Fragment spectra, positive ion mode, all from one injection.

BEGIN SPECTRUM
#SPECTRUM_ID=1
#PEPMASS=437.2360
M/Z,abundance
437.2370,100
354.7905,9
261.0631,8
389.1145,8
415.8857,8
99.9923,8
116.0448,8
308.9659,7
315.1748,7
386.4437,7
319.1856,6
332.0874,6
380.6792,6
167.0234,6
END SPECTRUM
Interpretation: Ion formula C18H38NaO10+; adduct and structure open. This ion alone may not settle the call. tR 145 s.

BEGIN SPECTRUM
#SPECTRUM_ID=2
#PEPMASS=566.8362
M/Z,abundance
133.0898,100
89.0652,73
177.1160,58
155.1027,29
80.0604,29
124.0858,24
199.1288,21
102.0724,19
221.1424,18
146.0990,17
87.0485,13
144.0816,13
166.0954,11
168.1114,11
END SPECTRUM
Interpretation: Small ions: 144.0816 C10H10N+. tR 240 s.

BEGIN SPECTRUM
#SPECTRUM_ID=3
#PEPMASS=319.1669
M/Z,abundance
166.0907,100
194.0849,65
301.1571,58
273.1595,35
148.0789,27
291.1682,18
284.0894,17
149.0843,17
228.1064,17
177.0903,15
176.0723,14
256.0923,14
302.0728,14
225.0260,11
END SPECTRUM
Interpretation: Ion formula probably C17H23N2O4+. A better scan would help confirm this. Some main peaks are unassigned, so the spectrum may be mixed. tR 198 s.

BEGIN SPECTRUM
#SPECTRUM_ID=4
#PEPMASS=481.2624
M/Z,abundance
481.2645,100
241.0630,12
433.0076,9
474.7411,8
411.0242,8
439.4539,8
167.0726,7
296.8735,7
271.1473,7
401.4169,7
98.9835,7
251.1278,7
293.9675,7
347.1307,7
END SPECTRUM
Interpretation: Ion formula probably C20H42NaO11+. This ion alone may not settle the call. tR 153 s.

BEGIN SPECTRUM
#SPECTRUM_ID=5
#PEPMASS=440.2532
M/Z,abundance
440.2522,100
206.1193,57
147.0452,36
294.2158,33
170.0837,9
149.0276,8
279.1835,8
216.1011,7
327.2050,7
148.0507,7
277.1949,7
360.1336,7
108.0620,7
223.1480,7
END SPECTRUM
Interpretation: Likely formula C25H33N3O4 ([M+H]+, ion C25H34N3O4+). Estimated probability 0.80. tR 151 s.
Fragment ions: 147.0452 C9H7O2+; 206.1193 C12H16NO2+; 216.1011 C13H14NO2+; 223.1480 C17H19+; 277.1949 C21H25+; 294.2158 C16H28N3O2+; 327.2050 C20H27N2O2+; 440.2522 precursor
Candidates for C25H33N3O4 [M+H]+, with the chance of each: O=C(C=Cc1ccc(O)cc1)NCCCCNCCCNC(=O)CCc1ccc(O)cc1 (in silico): 0.20; something else: 0.80

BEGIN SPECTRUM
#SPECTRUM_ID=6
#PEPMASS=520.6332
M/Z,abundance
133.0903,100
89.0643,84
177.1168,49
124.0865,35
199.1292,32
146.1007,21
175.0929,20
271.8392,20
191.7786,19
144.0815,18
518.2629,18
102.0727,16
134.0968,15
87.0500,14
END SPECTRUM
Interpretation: Small ions: 144.0815 C10H10N+, 134.0968 C9H12N+. tR 222 s.

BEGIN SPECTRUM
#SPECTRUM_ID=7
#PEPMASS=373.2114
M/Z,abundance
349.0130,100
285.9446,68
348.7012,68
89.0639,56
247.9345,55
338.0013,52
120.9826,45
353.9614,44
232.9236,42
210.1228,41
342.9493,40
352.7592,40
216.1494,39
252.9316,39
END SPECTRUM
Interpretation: Ion formula probably C19H30N2NaO4+. This ion alone may not settle the call. Some main peaks are unassigned, so the spectrum may be mixed. tR 182 s.

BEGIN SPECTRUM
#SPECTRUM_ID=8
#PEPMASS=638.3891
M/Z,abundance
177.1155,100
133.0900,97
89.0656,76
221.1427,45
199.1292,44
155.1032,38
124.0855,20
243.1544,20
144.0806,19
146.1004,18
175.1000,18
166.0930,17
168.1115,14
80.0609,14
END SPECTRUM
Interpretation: Small ions: 144.0806 C10H10N+. tR 233 s.

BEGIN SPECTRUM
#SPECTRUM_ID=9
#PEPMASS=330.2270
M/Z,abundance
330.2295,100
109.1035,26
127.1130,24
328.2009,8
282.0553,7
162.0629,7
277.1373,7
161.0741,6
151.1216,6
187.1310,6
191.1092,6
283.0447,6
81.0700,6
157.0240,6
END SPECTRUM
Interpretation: Ion formula probably C17H32NO5+. A better scan would help confirm this. tR 198 s.

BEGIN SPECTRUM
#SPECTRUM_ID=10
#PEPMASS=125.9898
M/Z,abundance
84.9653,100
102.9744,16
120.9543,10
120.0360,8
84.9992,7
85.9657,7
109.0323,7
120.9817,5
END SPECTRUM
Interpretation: Likely inorganic or metal-containing ion. Estimated probability 0.80. tR 118 s.

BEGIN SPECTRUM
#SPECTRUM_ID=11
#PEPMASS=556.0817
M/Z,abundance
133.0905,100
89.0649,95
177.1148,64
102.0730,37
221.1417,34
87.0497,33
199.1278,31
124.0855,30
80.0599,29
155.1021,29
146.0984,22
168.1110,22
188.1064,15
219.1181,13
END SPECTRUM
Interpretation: Not annotated. tR 239 s.

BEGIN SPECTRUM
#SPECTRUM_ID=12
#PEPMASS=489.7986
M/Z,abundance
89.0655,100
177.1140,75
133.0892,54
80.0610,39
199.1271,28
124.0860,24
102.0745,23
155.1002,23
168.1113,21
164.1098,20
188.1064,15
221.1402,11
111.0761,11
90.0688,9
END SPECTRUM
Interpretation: Not annotated. tR 234 s.

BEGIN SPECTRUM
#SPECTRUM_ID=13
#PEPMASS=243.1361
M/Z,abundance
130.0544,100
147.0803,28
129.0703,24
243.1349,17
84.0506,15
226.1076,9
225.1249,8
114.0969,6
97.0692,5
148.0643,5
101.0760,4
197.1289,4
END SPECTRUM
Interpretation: Ion formula C11H19N2O4+; adduct and structure open. A better scan would help confirm this. Some main peaks are unassigned, so the spectrum may be mixed. tR 112 s.

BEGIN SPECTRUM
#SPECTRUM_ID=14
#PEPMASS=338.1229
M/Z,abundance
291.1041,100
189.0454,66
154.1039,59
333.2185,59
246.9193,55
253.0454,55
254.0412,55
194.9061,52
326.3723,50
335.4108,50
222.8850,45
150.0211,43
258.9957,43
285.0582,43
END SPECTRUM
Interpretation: Ion formula probably C16H20NO7+. A better scan would help confirm this. tR 97 s.

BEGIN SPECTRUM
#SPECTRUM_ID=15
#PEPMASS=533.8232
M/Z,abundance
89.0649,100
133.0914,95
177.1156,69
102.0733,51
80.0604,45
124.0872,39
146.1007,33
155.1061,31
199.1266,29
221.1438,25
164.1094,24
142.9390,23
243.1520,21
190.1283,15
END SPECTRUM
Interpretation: Unassigned. tR 239 s.

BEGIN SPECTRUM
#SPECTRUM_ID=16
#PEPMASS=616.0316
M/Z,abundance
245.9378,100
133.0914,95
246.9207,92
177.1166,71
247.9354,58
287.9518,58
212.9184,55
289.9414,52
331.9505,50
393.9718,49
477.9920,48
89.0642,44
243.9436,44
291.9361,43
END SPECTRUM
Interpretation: Likely inorganic or metal-containing ion. A better scan would help confirm this. Estimated probability 0.78. tR 231 s.

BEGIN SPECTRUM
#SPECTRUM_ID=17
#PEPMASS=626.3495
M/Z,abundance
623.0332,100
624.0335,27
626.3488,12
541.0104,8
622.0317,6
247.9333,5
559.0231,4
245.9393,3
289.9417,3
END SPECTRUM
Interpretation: Ion formula probably C30H53NNaO11+. This ion alone may not settle the call. Some main peaks are unassigned, so the spectrum may be mixed. tR 210 s.

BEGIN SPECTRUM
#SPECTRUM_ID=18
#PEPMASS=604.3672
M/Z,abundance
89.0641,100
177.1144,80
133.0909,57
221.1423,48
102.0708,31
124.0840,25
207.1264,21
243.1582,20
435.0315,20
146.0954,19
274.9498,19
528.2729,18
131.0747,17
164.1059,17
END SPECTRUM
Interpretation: Ion formula probably C30H54NO11+. A better scan would help confirm this. tR 210 s.

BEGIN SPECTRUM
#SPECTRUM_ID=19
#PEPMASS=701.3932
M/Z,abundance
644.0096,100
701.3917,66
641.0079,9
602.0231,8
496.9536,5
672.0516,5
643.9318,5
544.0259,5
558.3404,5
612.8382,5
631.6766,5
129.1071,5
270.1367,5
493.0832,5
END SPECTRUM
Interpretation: Ion formula probably C30H62NaO16+. This ion alone may not settle the call. Some main peaks are unassigned, so the spectrum may be mixed. tR 178 s.

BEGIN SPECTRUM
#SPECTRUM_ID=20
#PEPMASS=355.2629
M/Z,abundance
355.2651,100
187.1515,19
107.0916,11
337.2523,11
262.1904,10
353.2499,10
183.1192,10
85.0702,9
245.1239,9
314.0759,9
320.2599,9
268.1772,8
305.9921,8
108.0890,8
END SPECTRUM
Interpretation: Ion formula probably C24H35O2+. tR 219 s.

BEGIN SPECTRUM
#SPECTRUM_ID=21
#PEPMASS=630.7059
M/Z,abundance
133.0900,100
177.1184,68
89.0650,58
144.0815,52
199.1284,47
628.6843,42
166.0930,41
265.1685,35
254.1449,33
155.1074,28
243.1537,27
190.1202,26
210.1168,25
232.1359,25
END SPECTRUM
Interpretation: Small ions: 155.1074 C9H15O2+, 144.0815 C10H10N+. tR 232 s.

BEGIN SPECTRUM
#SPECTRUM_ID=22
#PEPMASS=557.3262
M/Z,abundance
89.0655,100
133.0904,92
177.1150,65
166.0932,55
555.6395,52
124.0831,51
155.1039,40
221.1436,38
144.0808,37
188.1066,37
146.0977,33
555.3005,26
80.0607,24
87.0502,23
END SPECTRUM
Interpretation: Small ions: 146.0977 C10H12N+, 144.0808 C10H10N+. tR 226 s.

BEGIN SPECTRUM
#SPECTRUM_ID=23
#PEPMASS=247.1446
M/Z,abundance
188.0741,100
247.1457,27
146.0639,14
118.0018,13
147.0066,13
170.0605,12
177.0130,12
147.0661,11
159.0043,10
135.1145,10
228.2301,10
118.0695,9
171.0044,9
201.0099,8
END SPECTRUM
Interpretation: Ion formula C14H19N2O2+; adduct and structure open. Some main peaks are unassigned, so the spectrum may be mixed. tR 75 s.

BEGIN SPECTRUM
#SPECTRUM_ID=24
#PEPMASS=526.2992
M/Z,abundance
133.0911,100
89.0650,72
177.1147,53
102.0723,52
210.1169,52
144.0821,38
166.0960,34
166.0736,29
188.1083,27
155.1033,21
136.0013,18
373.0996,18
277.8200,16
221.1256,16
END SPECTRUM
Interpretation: Small ions: 144.0821 C10H10N+. tR 223 s.

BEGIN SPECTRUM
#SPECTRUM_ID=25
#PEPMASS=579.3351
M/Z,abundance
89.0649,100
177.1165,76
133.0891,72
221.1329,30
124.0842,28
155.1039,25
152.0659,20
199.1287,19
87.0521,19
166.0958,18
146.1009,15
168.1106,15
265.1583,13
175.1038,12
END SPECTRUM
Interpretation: Ion formula probably C28H51O12+. A better scan would help confirm this. Some main peaks are unassigned, so the spectrum may be mixed. tR 228 s.

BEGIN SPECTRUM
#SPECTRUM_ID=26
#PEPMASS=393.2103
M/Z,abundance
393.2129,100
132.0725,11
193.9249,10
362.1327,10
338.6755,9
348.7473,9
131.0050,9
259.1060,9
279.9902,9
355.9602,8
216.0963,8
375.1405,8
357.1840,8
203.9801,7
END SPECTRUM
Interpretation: Ion formula C16H34NaO9+; adduct and structure open. This ion alone may not settle the call. tR 137 s.

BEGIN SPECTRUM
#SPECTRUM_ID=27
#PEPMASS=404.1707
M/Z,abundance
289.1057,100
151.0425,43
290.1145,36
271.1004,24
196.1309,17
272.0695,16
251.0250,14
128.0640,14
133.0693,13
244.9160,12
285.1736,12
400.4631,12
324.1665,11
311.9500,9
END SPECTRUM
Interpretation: Ion formula probably C21H26NO7+. Estimated probability 0.57. tR 162 s.
Fragment ions: 272.0695 C18H10NO2+; 289.1057 C16H17O5+

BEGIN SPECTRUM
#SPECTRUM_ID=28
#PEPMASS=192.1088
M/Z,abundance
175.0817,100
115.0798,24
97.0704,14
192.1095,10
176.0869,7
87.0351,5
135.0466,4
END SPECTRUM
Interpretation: Neutral losses: NH3 to 175.0817. tR 109 s.

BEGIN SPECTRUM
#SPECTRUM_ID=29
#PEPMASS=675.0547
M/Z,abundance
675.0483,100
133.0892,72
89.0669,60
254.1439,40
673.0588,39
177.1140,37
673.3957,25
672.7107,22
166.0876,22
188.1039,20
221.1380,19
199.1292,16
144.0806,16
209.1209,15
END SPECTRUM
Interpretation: Small ions: 166.0876 C9H12NO2+, 144.0806 C10H10N+. tR 235 s.

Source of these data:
Organism: Homo sapiens
Acquired on: impact
Sample metadata: extract: ethanol-water (9:1); clinical group: healthy; material: feces; time: day 18; method: C18 reverse phase, ESI positive, Maxis Impact HD
Study: Malawi Legume Study
